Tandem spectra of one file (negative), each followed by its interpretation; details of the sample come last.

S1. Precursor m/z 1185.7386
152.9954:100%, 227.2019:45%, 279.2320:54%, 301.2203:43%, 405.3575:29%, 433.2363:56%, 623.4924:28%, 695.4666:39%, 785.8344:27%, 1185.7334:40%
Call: Ion formula probably C63H111O16P2-. A better scan would help confirm this. tR 1153 s. Collision energy 25.
Structure candidates for C63H112O16P2 [M-H]-, most likely first: CCCCCC=CCC=CCCCCCCCC(=O)OCC(O)COP(=O)(O)OCC(O)COP(=O)(O)OCC(COC(=O)CCCCCCCC=CCC=CCCCCC)OC(=O)CCCCCCCC=CCC=CCCCCC (0.27) | something else (0.73)
Peak assignments: 152.9954 C3H6O5P- | 227.2019 C14H27O2- | 279.2320 C18H31O2- | 405.3575 C23H49O5- | 433.2363 C21H38O7P- | 695.4666 C39H68O8P- | 1185.7334 C63H111O16P2- (precursor)

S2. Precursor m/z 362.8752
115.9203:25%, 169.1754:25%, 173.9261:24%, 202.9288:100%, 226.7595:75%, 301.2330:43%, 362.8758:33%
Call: Reads as inorganic or metal-containing ion. tR 1153 s. Collision energy 25.

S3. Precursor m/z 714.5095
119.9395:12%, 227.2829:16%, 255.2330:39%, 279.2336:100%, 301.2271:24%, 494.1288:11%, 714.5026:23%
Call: Probably PE 34:2, C39H74NO8P, as [M-H]-. tR 1151 s. Collision energy 25.
Peak assignments: 255.2330 C16H31O2- | 279.2336 C18H31O2- | 714.5026 C39H73NO8P- (precursor)

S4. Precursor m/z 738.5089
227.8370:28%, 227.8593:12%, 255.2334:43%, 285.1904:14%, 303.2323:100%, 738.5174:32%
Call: Probably PE 36:4, C41H74NO8P, as [M-H]-. tR 1150 s. Collision energy 25.
Peak assignments: 255.2334 C16H31O2- | 303.2323 C20H31O2-

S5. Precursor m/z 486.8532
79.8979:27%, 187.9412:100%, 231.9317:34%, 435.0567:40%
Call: Reads as inorganic or metal-containing ion. tR 1153 s. Collision energy 25.

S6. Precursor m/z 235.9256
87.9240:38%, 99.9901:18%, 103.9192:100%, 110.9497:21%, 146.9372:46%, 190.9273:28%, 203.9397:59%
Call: Reads as inorganic or metal-containing ion. tR 1155 s. Collision energy 25.

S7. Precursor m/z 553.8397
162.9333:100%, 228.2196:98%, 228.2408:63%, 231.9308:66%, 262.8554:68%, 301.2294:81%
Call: Reads as inorganic or metal-containing ion. A better scan would help confirm this. tR 1153 s. Collision energy 25.

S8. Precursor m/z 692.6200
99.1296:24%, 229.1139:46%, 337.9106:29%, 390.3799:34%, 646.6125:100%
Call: The ion is C43H82NO5-. Much of the strong signal is not assigned to this ion. tR 1150 s. Collision energy 25.

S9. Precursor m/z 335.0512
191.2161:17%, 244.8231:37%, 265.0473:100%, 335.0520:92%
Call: Likely Bisphenol AF, Oc1ccc(C(c2ccc(O)cc2)(C(F)(F)F)C(F)(F)F)cc1 or a close isomer (C15H10F6O2, [M-H]-). tR 1152 s. Collision energy 25.
Structure candidates for C15H10F6O2 [M-H]-, most likely first: Bisphenol AF, Oc1ccc(C(c2ccc(O)cc2)(C(F)(F)F)C(F)(F)F)cc1 (0.11) | something else (0.89)
Peak assignments: 265.0473 C14H8F3O2- (loss of CHF3) | 335.0520 C15H9F6O2- (precursor)

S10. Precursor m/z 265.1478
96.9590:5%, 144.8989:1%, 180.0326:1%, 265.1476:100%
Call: Ion formula probably C12H25O4S-. tR 1154 s. Collision energy 25.

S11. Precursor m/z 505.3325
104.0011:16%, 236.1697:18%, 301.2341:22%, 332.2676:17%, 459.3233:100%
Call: Ion formula probably C33H45O4-. A better scan would help confirm this. tR 1155 s. Collision energy 25.

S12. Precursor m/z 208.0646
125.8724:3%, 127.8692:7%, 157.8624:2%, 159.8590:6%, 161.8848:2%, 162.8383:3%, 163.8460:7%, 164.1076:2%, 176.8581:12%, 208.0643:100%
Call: Reads as inorganic or metal-containing ion. tR 1155 s. Collision energy 25.

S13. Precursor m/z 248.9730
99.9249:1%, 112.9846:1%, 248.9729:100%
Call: Reads as inorganic or metal-containing ion. A better scan would help confirm this. tR 1149 s. Collision energy 25.

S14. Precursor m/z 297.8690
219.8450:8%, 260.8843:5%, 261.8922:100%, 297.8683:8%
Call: Reads as inorganic or metal-containing ion. tR 1155 s. Collision energy 25.

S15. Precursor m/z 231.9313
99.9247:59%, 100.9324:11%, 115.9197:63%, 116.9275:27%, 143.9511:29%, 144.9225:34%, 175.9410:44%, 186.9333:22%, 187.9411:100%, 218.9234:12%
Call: Reads as inorganic or metal-containing ion. tR 1152 s. Collision energy 25.

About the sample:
Sample origin: Mus musculus
Acquired on: Thermo Q Exactive Plus Orbitrap
Study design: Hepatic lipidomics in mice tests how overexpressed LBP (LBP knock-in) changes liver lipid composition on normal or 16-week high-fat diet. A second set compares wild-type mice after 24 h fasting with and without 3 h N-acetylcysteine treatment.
Treatment: 24 h fasting, no NAC
Genotype: wild type
Method: negative mode, reversed phase C18
Material: liver
Sample: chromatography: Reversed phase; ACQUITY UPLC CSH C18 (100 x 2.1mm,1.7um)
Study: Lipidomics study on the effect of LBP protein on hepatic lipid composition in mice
